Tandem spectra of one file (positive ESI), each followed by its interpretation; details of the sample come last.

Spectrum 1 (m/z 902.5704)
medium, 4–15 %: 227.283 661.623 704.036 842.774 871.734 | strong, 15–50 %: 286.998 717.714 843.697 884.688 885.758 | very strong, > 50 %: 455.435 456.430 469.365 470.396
Tentative composition C47H85NO13P+. (p = 0.53). Elutes at 47.2 min.
Peak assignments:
470.396 C31H52NO2+

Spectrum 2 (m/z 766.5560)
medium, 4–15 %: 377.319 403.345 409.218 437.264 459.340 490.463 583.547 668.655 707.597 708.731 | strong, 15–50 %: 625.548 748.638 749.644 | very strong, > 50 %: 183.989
Tentative composition C40H81NO10P+. A better scan would help confirm this. Elutes at 47.4 min.

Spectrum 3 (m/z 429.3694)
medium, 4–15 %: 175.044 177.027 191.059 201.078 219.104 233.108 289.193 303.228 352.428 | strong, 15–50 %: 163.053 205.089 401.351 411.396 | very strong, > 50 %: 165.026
The ion is C29H49O2+. A better scan would help confirm this. Some main peaks are unassigned, so the spectrum may be mixed. Elutes at 46.7 min.

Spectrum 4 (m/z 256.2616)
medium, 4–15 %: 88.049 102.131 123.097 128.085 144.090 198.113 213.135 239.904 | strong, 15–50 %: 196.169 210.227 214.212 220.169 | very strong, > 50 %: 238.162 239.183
Tentative composition C16H34NO+. A better scan would help confirm this. Some main peaks are unassigned, so the spectrum may be mixed. Elutes at 47.4 min.

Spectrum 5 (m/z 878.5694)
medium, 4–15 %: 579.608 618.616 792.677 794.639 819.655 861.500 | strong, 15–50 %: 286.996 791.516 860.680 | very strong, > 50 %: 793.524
Tentative composition C45H85NO13P+. This ion alone may not settle the call. (p = 0.78). Elutes at 46.8 min.
Peak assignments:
618.616 C41H80NO2+
579.608 C39H79O2+

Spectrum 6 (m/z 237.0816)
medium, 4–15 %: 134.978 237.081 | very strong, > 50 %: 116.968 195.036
Probably not a sample metabolite as such: calcium adduct ion, CaC8H21O3S+. (p = 0.93). Elutes at 47.4 min.

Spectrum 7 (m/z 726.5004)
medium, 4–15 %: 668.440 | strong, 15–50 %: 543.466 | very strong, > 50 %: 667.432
Likely formula C38H74NO8P ([M+Na]+, ion C38H74NNaO8P+). (p = 0.81). Elutes at 46.8 min.
Peak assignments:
667.432 C35H65NaO8P+ (loss of C3H9N)

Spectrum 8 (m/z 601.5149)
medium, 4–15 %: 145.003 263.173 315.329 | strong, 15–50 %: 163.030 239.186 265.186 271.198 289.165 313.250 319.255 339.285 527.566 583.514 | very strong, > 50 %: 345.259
The ion is C39H69O4+. A better scan would help confirm this. Elutes at 46.6 min.

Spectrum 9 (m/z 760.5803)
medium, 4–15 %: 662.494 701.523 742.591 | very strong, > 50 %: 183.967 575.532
Tentative composition C42H83NO8P+. A better scan would help confirm this. (p = 0.84). Elutes at 47.0 min.

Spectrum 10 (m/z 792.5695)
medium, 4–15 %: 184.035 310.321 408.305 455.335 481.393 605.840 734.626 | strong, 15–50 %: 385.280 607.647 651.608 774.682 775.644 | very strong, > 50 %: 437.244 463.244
Tentative composition C42H83NO10P+. Elutes at 47.5 min.

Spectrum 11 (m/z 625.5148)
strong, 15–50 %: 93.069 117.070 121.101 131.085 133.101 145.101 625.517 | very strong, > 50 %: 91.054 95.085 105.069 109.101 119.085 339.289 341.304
Tentative composition C41H69O4+. Elutes at 47.1 min.
Peak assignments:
625.517 C41H69O4+ precursor
341.304 C21H41O3+
339.289 C21H39O3+
145.101 C11H13+
133.101 C10H13+
131.085 C10H11+
121.101 C9H13+
119.085 C9H11+
117.070 C9H9+
109.101 C8H13+
105.069 C8H9+
95.085 C7H11+
93.069 C7H9+
91.054 C7H7+

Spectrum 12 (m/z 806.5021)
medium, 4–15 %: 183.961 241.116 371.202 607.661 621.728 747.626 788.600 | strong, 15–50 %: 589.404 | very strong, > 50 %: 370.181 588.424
Likely formula C48H69N3O6 ([M+Na]+, ion C48H69N3NaO6+). Class: Benzene and substituted derivatives. A better scan would help confirm this. (p = 0.75). Elutes at 46.9 min.
Peak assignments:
241.116 C9H18N2NaO4+
Candidates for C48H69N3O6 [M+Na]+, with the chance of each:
Irganox 3114, CC(C)(C)c1cc(Cn2c(=O)n(Cc3cc(C(C)(C)C)c(O)c(C(C)(C)C)c3)c(=O)n(Cc3cc(C(C)(C)C)c(O)c(C(C)(C)C)c3)c2=O)cc(C(C)(C)C)c1O: 0.30
other: 0.70

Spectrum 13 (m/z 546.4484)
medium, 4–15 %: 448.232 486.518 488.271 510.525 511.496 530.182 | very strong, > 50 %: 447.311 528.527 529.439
Tentative composition C34H60NO4+. A better scan would help confirm this. Some main peaks are unassigned, so the spectrum may be mixed. Elutes at 47.4 min.

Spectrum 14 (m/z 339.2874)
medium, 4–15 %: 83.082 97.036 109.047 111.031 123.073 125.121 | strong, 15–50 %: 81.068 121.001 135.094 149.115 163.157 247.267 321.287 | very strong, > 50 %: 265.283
The ion is C21H39O3+. A better scan would help confirm this. Some main peaks are unassigned, so the spectrum may be mixed. Elutes at 47.3 min.

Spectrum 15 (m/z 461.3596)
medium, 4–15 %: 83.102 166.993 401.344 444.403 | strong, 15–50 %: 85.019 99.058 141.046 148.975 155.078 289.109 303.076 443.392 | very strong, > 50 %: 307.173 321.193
Tentative composition C29H49O4+. A better scan would help confirm this. Some main peaks are unassigned, so the spectrum may be mixed. Elutes at 47.3 min.

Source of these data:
Organism or sample type: Homo sapiens
Acquired on: LTQ Orbitrap Velos
Sample: material: Calu-3 2B4 cells; method: lipidomics, positive mode; treatment: MERS-CoV delta16 mutant infection; time: 3 hours
Project: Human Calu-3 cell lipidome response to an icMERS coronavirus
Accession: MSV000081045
